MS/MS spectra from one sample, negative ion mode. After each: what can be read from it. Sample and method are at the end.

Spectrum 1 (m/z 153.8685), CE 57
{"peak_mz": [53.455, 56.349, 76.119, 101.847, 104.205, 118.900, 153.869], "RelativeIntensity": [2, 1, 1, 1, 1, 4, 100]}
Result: Reads as inorganic or metal-containing ion. A better scan would help confirm this. It comes off at 6.7 min.

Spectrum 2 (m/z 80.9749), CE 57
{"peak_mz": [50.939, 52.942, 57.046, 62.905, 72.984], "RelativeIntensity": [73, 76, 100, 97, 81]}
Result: Reads as inorganic or metal-containing ion. It comes off at 7.3 min.

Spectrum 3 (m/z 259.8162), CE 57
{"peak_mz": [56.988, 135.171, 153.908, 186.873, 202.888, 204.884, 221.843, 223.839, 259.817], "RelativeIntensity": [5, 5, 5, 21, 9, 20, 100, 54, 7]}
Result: Reads as inorganic or metal-containing ion. It comes off at 4.7 min.

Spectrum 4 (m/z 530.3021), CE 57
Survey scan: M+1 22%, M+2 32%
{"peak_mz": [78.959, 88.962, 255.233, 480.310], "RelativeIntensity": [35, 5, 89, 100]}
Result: The ion is C24H50ClNO7P-. It comes off at 5.4 min.
Assigned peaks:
- 255.233 = C16H31O2-

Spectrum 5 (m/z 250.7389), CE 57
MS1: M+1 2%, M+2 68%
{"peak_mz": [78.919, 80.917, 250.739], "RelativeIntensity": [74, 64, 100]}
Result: Reads as inorganic or metal-containing ion. It comes off at 4.4 min.

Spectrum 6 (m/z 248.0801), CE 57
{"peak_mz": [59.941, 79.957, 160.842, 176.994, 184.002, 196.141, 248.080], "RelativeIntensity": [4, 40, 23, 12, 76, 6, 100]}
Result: Reads as multiply charged ion. This ion alone may not settle the call. It comes off at 5.3 min.

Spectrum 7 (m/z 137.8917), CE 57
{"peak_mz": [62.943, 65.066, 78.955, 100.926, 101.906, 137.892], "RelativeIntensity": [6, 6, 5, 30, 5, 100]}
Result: Reads as inorganic or metal-containing ion. It comes off at 6.8 min.

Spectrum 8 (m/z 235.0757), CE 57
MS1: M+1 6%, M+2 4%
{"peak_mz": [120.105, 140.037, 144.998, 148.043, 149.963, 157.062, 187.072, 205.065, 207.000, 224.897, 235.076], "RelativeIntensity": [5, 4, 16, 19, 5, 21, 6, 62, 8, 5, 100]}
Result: [M-H]- of C8H16N2O4S; a weak lead is Serylmethionine, CSCCC(NC(=O)C(N)CO)C(=O)O or something close to it. It comes off at 8.1 min.
Ranked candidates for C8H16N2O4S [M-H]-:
- Serylmethionine, CSCCC(NC(=O)C(N)CO)C(=O)O: 0.66
- something else: 0.34
Assigned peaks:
- 148.043 = C5H10NO2S- (loss of C3H5NO2)
- 157.062 = C6H9N2O3- (loss of C2H6OS)
- 187.072 = C7H11N2O4- (loss of CH4S)
- 205.065 = C7H13N2O3S- (loss of CH2O)
- 235.076 = C8H15N2O4S- precursor

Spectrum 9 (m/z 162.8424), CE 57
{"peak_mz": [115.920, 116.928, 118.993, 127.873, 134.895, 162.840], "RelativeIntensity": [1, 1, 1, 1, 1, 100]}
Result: Reads as inorganic or metal-containing ion. The spectrum may be mixed. It comes off at 7.0 min.

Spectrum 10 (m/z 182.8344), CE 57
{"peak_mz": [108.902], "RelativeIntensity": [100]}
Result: Reads as inorganic or metal-containing ion. It comes off at 6.9 min.

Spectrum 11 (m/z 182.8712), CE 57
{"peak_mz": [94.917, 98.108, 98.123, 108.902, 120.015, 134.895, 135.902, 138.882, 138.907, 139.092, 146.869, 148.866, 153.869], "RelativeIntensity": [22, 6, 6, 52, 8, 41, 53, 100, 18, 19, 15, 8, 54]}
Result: Reads as inorganic or metal-containing ion. It comes off at 7.1 min.

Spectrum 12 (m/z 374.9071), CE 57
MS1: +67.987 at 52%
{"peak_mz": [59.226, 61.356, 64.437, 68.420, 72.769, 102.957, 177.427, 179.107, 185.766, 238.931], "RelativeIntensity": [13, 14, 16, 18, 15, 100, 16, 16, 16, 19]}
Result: Reads as salt cluster ion (C5H5O10ClNa5-). A better scan would help confirm this. It comes off at 7.5 min.

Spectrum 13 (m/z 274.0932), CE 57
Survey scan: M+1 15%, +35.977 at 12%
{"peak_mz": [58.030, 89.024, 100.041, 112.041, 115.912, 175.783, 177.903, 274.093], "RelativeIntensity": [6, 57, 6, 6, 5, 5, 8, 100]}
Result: Tentatively CC(O)=NC1C2OCC(O2)C(O)C1OC(C)C(=O)O (C11H17NO7, [M-H]-). It comes off at 6.2 min.
Ranked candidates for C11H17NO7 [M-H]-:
- CC(O)=NC1C2OCC(O2)C(O)C1OC(C)C(=O)O: 0.61
- CC(=O)NC1C2COC(O2)C(O)C1OC(C)C(=O)O: 0.06
- something else: 0.33
Assigned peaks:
- 58.030 = C2H4NO-
- 89.024 = C3H5O3- (loss of C8H11NO4)
- 100.041 = C4H6NO2- (loss of C7H10O5)
- 112.041 = C5H6NO2- (loss of C6H10O5)
- 274.093 = C11H16NO7- precursor

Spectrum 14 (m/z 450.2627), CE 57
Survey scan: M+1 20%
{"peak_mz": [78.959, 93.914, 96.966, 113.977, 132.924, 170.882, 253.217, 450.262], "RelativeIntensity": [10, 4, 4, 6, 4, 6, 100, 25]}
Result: Probably LPE 16:1, C21H42NO7P, as [M-H]-. It comes off at 5.5 min.
Assigned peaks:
- 78.959 = O3P-
- 253.217 = C16H29O2- (loss of C5H12NO5P)
- 450.262 = C21H41NO7P- precursor

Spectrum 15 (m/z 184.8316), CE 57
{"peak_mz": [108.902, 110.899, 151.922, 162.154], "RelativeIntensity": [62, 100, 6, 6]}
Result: Reads as inorganic or metal-containing ion. It comes off at 6.8 min.

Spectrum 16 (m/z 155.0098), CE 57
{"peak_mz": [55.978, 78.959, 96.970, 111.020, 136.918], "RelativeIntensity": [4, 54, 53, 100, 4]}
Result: Precursor loses CO2 to 111.020. It comes off at 7.4 min.

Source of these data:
Organism or sample type: Homo sapiens; Rickettsia parkeri
Instrument: Thermo Q Exactive HF hybrid Orbitrap
Material: A549 cells
Time: 4 days
Strain: A549
Treatment: Rickettsia parkeri infection
Sample metadata: genotype: Rickettsia parkeri & human
Data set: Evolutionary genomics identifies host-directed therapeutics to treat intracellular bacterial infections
